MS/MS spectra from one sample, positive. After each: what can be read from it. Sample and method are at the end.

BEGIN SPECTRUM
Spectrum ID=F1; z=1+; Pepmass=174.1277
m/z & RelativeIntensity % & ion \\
50.062 & 19 &  \\
86.097 & 22 & C5H12N+ (C7H4 lost) \\
87.100 & 45 &  \\
91.054 & 32 & C7H7+ (C5H9N lost) \\
92.003 & 26 &  \\
118.065 & 23 & C8H8N+ (C4H8 lost) \\
130.065 & 26 & C9H8N+ (C3H8 lost) \\
132.081 & 30 & C9H10N+ (C3H6 lost) \\
174.128 & 100 & C12H16N+ (precursor) \\
END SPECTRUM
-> Composition C12H16N+; not identified further. Elutes at 31.4 min. CE 53.

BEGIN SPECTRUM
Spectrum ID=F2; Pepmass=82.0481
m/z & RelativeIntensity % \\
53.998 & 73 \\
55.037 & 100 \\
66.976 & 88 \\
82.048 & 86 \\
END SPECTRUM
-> Composition C4H5N2+; not identified further. The selected precursor is its M+1 isotope peak. Elutes at 31.5 min. CE 53.

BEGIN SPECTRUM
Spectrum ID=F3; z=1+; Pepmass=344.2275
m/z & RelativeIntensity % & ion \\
89.060 & 47 & C4H9O2+ \\
92.002 & 59 &  \\
173.899 & 20 &  \\
327.202 & 100 & C14H31O8+ (NH3 lost) \\
END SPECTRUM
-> [M+NH4]+ of C14H30O8; best candidate, uncertain: heptaethylene glycol, OCCOCCOCCOCCOCCOCCOCCO. Elutes at 31.5 min. CE 53.
Chance of each structure for C14H30O8 [M+NH4]+: heptaethylene glycol, OCCOCCOCCOCCOCCOCCOCCO, p=0.63 | not listed, p=0.37

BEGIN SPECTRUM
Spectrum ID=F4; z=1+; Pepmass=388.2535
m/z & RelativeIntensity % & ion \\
51.039 & 21 &  \\
89.060 & 53 & C4H9O2+ (piece *CCOCCO) \\
92.000 & 45 &  \\
118.876 & 30 &  \\
370.784 & 32 &  \\
371.227 & 100 & C16H35O9+ (NH3 lost) \\
388.255 & 35 & C16H38NO9+ (precursor) \\
END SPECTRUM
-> Likely Octaethylene glycol, OCCOCCOCCOCCOCCOCCOCCOCCO (C16H34O9, [M+NH4]+). This scan alone may not settle the call. Elutes at 31.5 min. CE 53.
Chance of each structure for C16H34O9 [M+NH4]+: Octaethylene glycol, OCCOCCOCCOCCOCCOCCOCCOCCO, p=0.71 | not listed, p=0.29

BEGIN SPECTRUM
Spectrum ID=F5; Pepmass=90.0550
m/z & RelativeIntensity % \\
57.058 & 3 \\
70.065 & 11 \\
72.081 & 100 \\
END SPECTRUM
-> Composition C3H8NO2+; not identified further. Much of the strong signal is not assigned to this ion. The spectrum may be mixed. Elutes at 31.6 min. CE 53.

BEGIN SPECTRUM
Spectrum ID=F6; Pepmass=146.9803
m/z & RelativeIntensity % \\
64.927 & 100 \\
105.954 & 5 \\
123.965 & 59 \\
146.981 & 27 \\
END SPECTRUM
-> Likely inorganic or metal-containing ion. Elutes at 31.6 min. CE 53.

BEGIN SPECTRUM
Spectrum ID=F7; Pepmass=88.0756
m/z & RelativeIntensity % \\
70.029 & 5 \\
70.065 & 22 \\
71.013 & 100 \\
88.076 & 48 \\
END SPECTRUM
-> Likely formula C4H9NO ([M+H]+, ion C4H10NO+). Much of the strong signal is not assigned to this ion. The spectrum may be mixed. Elutes at 31.6 min. CE 53.

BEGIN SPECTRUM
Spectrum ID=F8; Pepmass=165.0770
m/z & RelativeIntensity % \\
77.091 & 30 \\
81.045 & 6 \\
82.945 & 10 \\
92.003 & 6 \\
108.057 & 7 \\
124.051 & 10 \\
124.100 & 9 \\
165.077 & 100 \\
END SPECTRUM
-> Composition C7H9N4O+; not identified further. This scan alone may not settle the call. Elutes at 31.6 min. CE 53.

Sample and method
Acquired on: Thermo Q Exactive Orbitrap
Preparation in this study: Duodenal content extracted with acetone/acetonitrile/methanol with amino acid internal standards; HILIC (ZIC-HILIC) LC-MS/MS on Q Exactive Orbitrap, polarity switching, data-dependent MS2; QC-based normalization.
Sample: run type: pooled QC; material: Duodenum; sample source: Quality Control; chromatography: HILIC; Merck SeQuant ZIC-HILIC (150 x 2.1 mm, 5 µm)
Dataset: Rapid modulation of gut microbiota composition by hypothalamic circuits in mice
